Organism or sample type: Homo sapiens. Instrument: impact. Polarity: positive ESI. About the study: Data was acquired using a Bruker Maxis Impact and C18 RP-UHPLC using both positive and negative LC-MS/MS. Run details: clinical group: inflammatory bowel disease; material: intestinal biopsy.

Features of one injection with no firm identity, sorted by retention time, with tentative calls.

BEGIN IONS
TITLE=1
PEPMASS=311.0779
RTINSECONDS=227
156.0753 100 C6H10N3O2+
156.0099 46
108.0433 40 C6H6NO+
311.0770 21 C12H15N4O4S+ precursor
218.0205 13
154.0591 12 C6H8N3O2+
245.1002 11 C12H13N4O2+
155.0676 10
157.0767 7
173.0564 7 C6H9N2O4+
92.0485 6 C6H6N+
230.0787 4
END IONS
[M+H]+ of C12H14N4O4S; best candidate, uncertain: Sulfadimethoxine, COc1cc(NS(=O)(=O)c2ccc(N)cc2)nc(OC)n1. Class: Benzene and substituted derivatives. This scan alone may not settle the call.
Candidates for C12H14N4O4S [M+H]+, with the chance of each: Sulfadimethoxine, COc1cc(NS(=O)(=O)c2ccc(N)cc2)nc(OC)n1 (0.70); sulphamoprine, COc1cc(OC)nc(NS(=O)(=O)c2ccc(N)cc2)n1 (0.08); Sulfadoxine, COc1ncnc(NS(=O)(=O)c2ccc(N)cc2)c1OC (0.04); something else (0.18)

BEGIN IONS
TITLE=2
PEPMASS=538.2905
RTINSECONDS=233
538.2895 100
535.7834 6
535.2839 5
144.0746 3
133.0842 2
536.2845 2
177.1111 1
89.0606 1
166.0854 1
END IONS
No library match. No formula scored well. By mass alone: 89.0606 C4H9O2+.

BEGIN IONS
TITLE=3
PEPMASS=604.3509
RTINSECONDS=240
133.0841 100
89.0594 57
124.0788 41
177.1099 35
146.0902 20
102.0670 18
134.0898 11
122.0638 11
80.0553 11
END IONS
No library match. No formula scored well. By mass alone: 89.0594 C4H9O2+.

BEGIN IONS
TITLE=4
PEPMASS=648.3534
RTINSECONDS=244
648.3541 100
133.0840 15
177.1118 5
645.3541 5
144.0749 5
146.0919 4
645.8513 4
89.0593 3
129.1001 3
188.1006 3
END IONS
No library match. No formula scored well. By mass alone: 89.0593 C4H9O2+.

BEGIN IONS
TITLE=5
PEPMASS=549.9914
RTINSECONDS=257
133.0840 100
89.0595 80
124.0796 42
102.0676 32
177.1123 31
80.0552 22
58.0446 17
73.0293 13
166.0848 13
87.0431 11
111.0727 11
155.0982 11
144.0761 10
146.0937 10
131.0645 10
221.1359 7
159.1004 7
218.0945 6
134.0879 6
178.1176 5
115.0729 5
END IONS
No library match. No formula scored well. By mass alone: 89.0595 C4H9O2+, 87.0431 C4H7O2+, 73.0293 C3H5O2+.

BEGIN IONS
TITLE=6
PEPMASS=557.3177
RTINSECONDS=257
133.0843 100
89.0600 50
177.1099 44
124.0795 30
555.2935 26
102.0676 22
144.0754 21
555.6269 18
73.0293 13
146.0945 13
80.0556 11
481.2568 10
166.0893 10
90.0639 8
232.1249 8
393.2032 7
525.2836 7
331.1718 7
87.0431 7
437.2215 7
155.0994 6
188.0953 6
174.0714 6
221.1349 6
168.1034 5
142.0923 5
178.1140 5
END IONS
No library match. No formula scored well. By mass alone: 89.0600 C4H9O2+, 87.0431 C4H7O2+, 73.0293 C3H5O2+.

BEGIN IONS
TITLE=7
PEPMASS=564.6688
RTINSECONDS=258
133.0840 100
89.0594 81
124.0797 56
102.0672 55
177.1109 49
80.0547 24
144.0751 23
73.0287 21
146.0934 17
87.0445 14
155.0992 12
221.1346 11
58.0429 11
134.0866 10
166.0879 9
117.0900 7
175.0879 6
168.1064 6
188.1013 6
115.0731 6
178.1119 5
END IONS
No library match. No formula scored well. By mass alone: 89.0594 C4H9O2+, 87.0445 C4H7O2+, 73.0287 C3H5O2+.

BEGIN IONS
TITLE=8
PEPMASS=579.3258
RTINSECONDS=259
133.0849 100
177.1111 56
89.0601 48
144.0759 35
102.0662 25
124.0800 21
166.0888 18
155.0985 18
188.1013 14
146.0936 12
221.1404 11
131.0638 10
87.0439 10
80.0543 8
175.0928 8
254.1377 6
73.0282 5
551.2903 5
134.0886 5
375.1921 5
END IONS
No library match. No formula scored well. By mass alone: 89.0601 C4H9O2+, 87.0439 C4H7O2+.

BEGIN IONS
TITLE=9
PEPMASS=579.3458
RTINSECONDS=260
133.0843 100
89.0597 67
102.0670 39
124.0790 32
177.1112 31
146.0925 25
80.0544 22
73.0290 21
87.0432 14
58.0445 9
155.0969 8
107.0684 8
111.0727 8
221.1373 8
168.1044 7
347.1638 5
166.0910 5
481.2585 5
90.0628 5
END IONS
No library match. No formula scored well. By mass alone: 107.0684 C4H11O3+, 89.0597 C4H9O2+, 87.0432 C4H7O2+, 73.0290 C3H5O2+.

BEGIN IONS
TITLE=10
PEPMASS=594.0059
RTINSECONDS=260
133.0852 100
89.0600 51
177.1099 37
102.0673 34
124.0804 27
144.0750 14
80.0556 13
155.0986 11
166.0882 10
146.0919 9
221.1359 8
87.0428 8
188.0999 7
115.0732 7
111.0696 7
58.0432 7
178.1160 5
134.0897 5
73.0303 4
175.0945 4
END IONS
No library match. No formula scored well. By mass alone: 89.0600 C4H9O2+, 87.0428 C4H7O2+.

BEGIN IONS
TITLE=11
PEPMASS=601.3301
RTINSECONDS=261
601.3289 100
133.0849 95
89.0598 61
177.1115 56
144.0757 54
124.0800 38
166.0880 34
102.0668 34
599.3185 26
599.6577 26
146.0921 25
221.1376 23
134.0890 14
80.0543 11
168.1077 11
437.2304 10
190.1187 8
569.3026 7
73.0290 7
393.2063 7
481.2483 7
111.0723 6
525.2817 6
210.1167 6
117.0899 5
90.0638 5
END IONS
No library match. No formula scored well. By mass alone: 89.0598 C4H9O2+, 73.0290 C3H5O2+.

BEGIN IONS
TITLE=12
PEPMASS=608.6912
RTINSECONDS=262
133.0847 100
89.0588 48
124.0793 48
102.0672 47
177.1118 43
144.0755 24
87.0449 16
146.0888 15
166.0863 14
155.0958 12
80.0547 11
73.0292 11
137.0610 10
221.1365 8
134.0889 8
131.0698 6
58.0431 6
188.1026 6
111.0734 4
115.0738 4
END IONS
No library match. No formula scored well. By mass alone: 89.0588 C4H9O2+, 87.0449 C4H7O2+, 73.0292 C3H5O2+.

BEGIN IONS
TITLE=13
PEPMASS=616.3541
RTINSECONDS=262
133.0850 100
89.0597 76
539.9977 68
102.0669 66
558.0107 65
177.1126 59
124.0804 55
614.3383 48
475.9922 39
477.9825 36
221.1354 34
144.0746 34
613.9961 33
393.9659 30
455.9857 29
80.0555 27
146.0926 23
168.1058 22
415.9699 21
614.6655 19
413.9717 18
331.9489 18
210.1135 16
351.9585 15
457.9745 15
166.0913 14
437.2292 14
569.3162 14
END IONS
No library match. No formula scored well. By mass alone: 89.0597 C4H9O2+.

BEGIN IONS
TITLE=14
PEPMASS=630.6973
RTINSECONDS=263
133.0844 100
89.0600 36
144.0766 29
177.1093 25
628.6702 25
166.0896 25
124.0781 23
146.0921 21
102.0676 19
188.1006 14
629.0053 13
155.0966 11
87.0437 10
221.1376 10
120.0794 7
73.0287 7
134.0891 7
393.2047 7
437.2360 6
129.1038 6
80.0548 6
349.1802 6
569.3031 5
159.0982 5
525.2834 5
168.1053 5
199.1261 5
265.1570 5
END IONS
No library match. No formula scored well. By mass alone: 129.1038 C6H13N2O+, 89.0600 C4H9O2+, 87.0437 C4H7O2+, 73.0287 C3H5O2+.

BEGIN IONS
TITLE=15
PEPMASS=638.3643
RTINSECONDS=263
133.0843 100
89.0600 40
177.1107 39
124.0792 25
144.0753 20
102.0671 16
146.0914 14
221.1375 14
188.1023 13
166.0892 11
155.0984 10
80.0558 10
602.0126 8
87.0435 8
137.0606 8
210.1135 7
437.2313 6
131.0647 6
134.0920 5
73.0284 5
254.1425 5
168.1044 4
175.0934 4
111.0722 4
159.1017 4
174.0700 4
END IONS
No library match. No formula scored well. By mass alone: 89.0600 C4H9O2+, 87.0435 C4H7O2+.
